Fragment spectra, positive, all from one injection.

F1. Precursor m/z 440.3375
109.100; 27 | 141.127; 43 [C9H17O+] | 144.104; 29 | 147.080; 24 [C10H11O+] | 169.158; 62 [C11H21O+] | 183.137; 64 [C11H19O2+] | 187.150; 26 | 251.236; 66 [C17H31O+] | 252.244; 21 | 440.336; 100 [precursor]
Annotation: Ion formula probably C25H46NO5+. It comes off at 5.5 min.

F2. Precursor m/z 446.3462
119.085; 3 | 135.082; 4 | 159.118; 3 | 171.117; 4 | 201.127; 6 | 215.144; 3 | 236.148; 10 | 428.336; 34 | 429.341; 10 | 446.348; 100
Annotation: Neutral losses: H2O to 428.336. Candidate ion formulas, none certain: C24H48NO6+ (56% of fragment height). The first would be C24H47NO6 as [M+H]+. Assuming C24H48NO6+: assigned ions: 428.336 C24H46NO5+, 236.148 C10H22NO5+, 201.127 C14H17O+, 171.117 C13H15+, 119.085 C9H11+. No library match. It comes off at 4.4 min.

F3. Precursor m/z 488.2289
144.082; 3 | 171.092; 85 [C11H11N2+] | 172.095; 10 | 199.087; 100 [C12H11N2O+] | 200.089; 13 | 230.128; 5 [C13H16N3O+] | 272.140; 32 [C15H18N3O2+] | 273.143; 6 | 284.139; 3 | 308.260; 3
Annotation: [M+H]+ of C27H29N5O4; a weak lead is CC(C)CC1NC(=O)C(CC2(O)c3ccccc3N3C(=O)C(C)NC32)n2c1nc1ccccc1c2=O or something close to it. Likely class: Diazanaphthalenes. It comes off at 4.8 min.
Chance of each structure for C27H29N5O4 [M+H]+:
CC(C)CC1NC(=O)C(CC2(O)c3ccccc3N3C(=O)C(C)NC32)n2c1nc1ccccc1c2=O, p=40%
not listed, p=60%

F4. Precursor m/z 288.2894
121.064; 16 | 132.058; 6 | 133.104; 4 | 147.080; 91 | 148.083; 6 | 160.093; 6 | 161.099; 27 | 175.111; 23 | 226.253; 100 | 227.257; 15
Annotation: Ion formula C17H38NO2+; adduct and structure open. It comes off at 5.6 min.

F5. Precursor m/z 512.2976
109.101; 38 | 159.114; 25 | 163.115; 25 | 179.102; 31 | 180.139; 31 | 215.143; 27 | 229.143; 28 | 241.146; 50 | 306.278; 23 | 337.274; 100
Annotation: Small ions: 109.101 C8H13+. No confident formula. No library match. It comes off at 5.2 min.

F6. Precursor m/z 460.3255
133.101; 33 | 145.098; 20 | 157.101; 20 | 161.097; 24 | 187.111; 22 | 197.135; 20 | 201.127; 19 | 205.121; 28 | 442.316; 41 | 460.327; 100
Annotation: Ion formula probably C24H46NO7+. It comes off at 4.4 min.

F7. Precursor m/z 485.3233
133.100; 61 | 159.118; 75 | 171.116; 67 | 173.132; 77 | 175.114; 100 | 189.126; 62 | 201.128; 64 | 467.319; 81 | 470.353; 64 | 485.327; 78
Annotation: Ion formula C30H45O5+; adduct and structure open. May be an in-source fragment. It comes off at 4.4 min.

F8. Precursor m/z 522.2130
171.091; 71 [C11H11N2+] | 172.095; 7 | 199.087; 100 [C12H11N2O+] | 200.090; 11 | 215.068; 13 [C11H9N3O2+•] | 236.150; 7 [C11H18N5O+] | 306.124; 27 [C18H16N3O2+] | 307.125; 5 | 318.122; 5 | 519.266; 6
Annotation: Ion formula probably C30H28N5O4+. It comes off at 4.5 min.

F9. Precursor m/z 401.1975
130.065; 34 [C9H8N+] | 133.101; 7 [C10H13+] | 170.061; 28 | 215.068; 13 | 215.120; 24 | 230.129; 43 [C13H16N3O+] | 270.124; 13 [C15H16N3O2+] | 272.140; 100 [C15H18N3O2+] | 273.142; 19 | 401.198; 25 [precursor]
Annotation: C24H25N4O2+; most likely C24H24N4O2 as [M+H]+. No structure assigned. Likely class: Diazanaphthalenes. It comes off at 5.0 min.
Chance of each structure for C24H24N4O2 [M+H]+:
CC(C)CC1NC(=O)C(Cc2c[nH]c3ccccc23)n2c1nc1ccccc1c2=O, p=38%
CCC(C)C1NC(=O)C(Cc2c[nH]c3ccccc23)n2c1nc1ccccc1c2=O, p=17%
Cc1ccc2nc3n(c(=O)c2c1)C(Cc1c[nH]c2ccccc12)C(=O)NC3C(C)C, p=7%
not listed, p=38%

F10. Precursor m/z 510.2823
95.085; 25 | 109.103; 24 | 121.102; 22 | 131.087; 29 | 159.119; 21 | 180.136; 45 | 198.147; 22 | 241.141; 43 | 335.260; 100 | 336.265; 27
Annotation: Small ions: 95.085 C7H11+. No confident formula. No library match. It comes off at 5.0 min.

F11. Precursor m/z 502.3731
95.086; 4 [C7H11+] | 149.133; 4 [C11H17+] | 171.116; 4 [C13H15+] | 175.111; 4 [C12H15O+] | 201.127; 5 [C14H17O+] | 236.147; 8 | 267.174; 4 [C19H23O+] | 469.333; 6 | 484.359; 10 | 502.373; 100 [precursor]
Annotation: Ion formula probably C27H52NO7+. This scan alone may not settle the call. It comes off at 4.7 min.

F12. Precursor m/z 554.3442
104.107; 9 [C5H14NO+] | 109.101; 10 [C8H13+] | 149.059; 7 [C9H9O2+] | 159.113; 7 | 184.073; 100 [C5H15NO4P+] | 222.086; 7 | 256.096; 17 | 299.115; 8 | 312.122; 18 [C11H23NO7P+] | 326.129; 9
Annotation: Ion formula probably C26H53NO9P+. It comes off at 5.3 min.
Chance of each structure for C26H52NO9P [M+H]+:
CC(=O)OC(COCCCCCCCCCCCCCCCC(=O)O)COP(=O)([O-])OCC[N+](C)(C)C, p=29%
not listed, p=71%

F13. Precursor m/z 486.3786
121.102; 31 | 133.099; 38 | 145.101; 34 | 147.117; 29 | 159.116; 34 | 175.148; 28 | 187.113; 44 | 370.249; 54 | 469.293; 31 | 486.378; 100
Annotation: Ion formula probably C27H52NO6+. The call may need more than this one scan. It comes off at 5.2 min.

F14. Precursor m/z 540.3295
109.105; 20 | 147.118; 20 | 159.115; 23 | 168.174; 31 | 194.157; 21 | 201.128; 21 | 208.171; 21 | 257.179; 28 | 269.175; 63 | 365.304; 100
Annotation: Small ions: 168.174 C11H22N+. No confident formula. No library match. It comes off at 5.5 min.

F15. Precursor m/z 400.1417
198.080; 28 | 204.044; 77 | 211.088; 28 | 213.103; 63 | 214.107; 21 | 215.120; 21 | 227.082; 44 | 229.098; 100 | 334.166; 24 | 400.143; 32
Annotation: Candidate ion formulas, none certain: C21H23ClN3O3+ (91% of fragment height). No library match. It comes off at 4.4 min.

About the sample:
Sample origin: Atta texana
Acquired on: maXis
Sample metadata: material: ant trash material; setting: trash location TT; extract: dichloromethane-methanol (2:1); method: C18 reversed phase LC, maXis Q-TOF, ESI positive
Title: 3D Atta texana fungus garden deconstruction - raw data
Keywords: Atta texana, Fungus-growing Atta texana
